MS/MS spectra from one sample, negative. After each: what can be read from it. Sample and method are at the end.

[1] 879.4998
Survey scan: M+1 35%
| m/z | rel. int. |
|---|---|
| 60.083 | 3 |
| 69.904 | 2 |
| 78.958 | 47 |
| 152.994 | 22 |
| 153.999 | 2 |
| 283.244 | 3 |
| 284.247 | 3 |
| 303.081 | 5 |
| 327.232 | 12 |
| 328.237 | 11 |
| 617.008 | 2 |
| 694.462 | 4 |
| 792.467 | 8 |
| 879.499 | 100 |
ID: Best ion formula, uncertain: C47H76O13P-. Elutes at 2.7 min.

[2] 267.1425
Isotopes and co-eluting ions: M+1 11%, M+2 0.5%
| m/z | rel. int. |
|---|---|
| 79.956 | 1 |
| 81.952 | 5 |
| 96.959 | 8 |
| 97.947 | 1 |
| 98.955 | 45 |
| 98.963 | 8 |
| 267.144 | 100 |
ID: Reads as inorganic or metal-containing ion. (p = 0.80). Elutes at 2.7 min.

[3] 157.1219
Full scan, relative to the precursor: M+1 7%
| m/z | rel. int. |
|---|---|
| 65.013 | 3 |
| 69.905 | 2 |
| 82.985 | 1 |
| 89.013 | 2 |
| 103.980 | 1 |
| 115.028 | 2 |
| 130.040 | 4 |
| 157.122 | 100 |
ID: C9H17O2-; most likely C9H18O2 as [M-H]-. No structure assigned. Elutes at 3.2 min.

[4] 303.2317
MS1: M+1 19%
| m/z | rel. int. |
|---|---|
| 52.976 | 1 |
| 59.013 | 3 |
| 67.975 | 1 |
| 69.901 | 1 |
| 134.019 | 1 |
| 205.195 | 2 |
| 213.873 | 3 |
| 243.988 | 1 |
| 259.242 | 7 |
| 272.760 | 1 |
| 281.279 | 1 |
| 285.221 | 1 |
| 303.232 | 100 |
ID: Best ion formula, uncertain: C20H31O2-. This scan alone may not settle the call. Elutes at 2.8 min.

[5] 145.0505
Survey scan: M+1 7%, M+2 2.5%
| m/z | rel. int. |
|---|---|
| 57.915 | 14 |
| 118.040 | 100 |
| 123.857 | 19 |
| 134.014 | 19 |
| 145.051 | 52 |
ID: Best ion formula, uncertain: C6H9O4-. Much of the strong signal is not assigned to this ion. Elutes at 1.8 min.

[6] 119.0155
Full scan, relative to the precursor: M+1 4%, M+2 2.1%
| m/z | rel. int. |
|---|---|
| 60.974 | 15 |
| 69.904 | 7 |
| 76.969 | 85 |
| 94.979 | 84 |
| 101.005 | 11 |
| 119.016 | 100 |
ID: Reads as inorganic or metal-containing ion. (p = 0.80). Elutes at 3.5 min.

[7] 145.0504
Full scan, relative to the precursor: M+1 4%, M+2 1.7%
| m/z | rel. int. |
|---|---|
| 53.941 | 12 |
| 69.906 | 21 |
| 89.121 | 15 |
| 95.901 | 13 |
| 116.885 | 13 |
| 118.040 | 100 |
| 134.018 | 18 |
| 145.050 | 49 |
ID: Best ion formula, uncertain: C6H9O4-. This scan alone may not settle the call. Much of the strong signal is not assigned to this ion. Elutes at 3.3 min.

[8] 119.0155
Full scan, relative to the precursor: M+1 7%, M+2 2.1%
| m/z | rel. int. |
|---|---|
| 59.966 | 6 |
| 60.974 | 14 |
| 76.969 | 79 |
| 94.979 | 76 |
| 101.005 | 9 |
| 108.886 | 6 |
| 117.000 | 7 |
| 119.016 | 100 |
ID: Reads as inorganic or metal-containing ion. (p = 0.80). Elutes at 0.8 min.

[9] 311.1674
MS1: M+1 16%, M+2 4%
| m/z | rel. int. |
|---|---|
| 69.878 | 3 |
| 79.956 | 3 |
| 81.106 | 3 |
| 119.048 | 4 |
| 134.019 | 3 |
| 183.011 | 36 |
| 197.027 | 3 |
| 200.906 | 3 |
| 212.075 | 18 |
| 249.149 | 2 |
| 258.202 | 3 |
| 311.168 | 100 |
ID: C17H27O3S-; most likely C17H28O3S as [M-H]-. No structure assigned. Elutes at 1.5 min.

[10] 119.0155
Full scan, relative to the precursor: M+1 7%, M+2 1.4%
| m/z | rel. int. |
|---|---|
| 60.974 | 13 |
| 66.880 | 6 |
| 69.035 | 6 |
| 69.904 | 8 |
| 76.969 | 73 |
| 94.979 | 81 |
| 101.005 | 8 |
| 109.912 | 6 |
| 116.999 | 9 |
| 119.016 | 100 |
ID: Reads as inorganic or metal-containing ion. (p = 0.80). Elutes at 2.2 min.

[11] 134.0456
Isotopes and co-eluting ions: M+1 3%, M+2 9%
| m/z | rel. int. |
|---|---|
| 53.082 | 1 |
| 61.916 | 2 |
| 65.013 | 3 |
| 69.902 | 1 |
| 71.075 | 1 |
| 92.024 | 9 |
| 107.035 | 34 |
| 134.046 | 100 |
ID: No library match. Tentative formulas, best first: C4H8NO4-, score 0.35. Mass differences fit HCN to 107.035. Elutes at 5.8 min.

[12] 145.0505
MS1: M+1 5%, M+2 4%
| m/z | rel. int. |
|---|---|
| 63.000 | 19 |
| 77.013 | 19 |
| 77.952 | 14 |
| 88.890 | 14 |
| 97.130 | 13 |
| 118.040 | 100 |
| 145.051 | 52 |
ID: Best ion formula, uncertain: C6H9O4-. This scan alone may not settle the call. Much of the strong signal is not assigned to this ion. Elutes at 0.5 min.

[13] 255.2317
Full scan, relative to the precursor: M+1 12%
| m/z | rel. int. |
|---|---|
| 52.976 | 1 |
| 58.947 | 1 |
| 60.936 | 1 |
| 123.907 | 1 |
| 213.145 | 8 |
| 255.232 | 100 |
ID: Best ion formula, uncertain: C16H31O2-. Elutes at 5.3 min.

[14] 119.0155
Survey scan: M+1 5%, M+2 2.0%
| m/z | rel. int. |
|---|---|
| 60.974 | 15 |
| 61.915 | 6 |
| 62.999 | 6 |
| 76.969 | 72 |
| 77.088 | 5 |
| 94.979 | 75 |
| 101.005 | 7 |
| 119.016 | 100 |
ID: Reads as inorganic or metal-containing ion. (p = 0.80). Elutes at 4.8 min.

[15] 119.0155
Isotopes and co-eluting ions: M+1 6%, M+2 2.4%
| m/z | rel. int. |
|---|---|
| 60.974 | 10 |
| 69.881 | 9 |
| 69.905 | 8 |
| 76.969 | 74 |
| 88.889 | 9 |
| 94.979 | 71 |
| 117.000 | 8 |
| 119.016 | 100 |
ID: Reads as inorganic or metal-containing ion. (p = 0.80). Elutes at 6.1 min.

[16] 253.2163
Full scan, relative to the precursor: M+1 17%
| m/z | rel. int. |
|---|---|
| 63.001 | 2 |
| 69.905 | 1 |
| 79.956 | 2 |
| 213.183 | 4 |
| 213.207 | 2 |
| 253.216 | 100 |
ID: The ion is C16H29O2-. Elutes at 2.9 min.

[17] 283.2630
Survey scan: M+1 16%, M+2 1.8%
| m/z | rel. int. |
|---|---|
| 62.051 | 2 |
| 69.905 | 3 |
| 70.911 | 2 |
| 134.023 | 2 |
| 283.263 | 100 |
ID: The ion is C18H35O2-. Elutes at 5.4 min.

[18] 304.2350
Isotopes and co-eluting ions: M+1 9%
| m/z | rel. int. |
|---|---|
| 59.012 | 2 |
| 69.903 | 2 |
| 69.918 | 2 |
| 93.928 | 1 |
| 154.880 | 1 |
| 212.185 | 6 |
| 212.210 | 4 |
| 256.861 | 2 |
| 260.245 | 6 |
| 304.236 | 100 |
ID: Best ion formula, uncertain: C20H31O2-. The selected precursor is its M+1 isotope peak. Elutes at 2.8 min.

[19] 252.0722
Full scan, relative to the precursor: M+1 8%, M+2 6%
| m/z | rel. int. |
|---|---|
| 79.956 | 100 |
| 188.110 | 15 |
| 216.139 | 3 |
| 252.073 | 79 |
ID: The ion is C9H18NO3S2-. This scan alone may not settle the call. Elutes at 2.9 min.

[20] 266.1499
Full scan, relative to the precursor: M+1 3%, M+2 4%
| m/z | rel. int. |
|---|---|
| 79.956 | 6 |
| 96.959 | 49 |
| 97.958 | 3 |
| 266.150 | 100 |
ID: Reads as inorganic or metal-containing ion. (p = 0.80). Elutes at 2.8 min.

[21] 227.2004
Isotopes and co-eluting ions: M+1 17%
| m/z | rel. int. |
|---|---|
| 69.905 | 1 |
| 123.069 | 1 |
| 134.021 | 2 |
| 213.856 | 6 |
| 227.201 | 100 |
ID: Best ion formula, uncertain: C14H27O2-. Elutes at 2.8 min.

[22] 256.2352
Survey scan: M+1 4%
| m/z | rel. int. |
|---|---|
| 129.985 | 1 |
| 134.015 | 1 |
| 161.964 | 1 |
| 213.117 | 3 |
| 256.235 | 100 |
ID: Best ion formula, uncertain: C16H31O2-. The selected precursor is its M+1 isotope peak. Elutes at 2.8 min.

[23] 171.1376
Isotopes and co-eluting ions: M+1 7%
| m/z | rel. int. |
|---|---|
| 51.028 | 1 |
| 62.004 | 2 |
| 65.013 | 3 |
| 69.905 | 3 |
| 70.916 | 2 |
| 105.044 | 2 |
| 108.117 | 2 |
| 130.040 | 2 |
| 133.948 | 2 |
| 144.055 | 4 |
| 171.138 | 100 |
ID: Best ion formula, uncertain: C10H19O2-. This scan alone may not settle the call. Elutes at 3.1 min.

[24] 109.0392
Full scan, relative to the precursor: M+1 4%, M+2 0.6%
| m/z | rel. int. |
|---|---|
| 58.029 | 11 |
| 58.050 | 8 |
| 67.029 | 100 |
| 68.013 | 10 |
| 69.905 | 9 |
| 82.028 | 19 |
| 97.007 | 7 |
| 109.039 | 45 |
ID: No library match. No formula scored well. Mass differences fit HCN to 82.028, C2H2O to 67.029. Elutes at 5.5 min.

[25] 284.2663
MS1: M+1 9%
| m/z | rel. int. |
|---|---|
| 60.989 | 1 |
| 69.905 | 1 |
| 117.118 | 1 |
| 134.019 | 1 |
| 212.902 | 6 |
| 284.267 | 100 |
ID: Best ion formula, uncertain: C18H35O2-. The selected precursor is its M+1 isotope peak. Elutes at 2.7 min.

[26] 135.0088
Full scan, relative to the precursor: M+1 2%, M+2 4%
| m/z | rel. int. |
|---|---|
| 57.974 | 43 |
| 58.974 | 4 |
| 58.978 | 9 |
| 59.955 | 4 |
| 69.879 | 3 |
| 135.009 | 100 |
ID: Reads as inorganic or metal-containing ion. (p = 0.80). Elutes at 3.7 min.

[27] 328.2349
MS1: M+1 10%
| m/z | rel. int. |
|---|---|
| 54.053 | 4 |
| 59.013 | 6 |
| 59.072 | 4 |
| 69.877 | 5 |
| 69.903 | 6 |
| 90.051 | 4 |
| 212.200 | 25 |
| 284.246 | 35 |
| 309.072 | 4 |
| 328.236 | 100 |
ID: Best ion formula, uncertain: C22H31O2-. The selected precursor is its M+1 isotope peak. Elutes at 2.8 min.

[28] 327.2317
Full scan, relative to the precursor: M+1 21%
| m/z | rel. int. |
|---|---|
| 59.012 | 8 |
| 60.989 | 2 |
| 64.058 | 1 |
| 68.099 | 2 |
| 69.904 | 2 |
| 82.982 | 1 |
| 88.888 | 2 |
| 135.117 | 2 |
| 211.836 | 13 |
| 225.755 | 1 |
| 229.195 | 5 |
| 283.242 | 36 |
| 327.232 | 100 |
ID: C22H31O2-; most likely C22H32O2 as [M-H]-. No structure assigned. This scan alone may not settle the call. (p = 0.72). Elutes at 2.8 min.

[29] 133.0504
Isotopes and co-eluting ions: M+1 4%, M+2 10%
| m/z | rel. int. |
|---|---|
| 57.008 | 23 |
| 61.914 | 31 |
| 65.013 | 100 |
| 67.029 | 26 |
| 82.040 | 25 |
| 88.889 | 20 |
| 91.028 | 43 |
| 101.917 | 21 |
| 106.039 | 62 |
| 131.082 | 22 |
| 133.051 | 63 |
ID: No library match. No formula scored well. Mass differences fit HCN to 106.039. Elutes at 0.9 min.

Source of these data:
Sample origin: Mus musculus
Mass spectrometer: Thermo Q Exactive Orbitrap
This injection: material: retina; time: postnatal day 17; strain: C57BL/6J; health: oxygen-induced retinopathy; treatment: vehicle (PBS); chromatography: HILIC; SeQuant ZIC-pHILIC (150 x 2.1mm, 5um)
Data set: Exogenous L-serine supply protects against retinopathy of prematurity in a murine model
Repository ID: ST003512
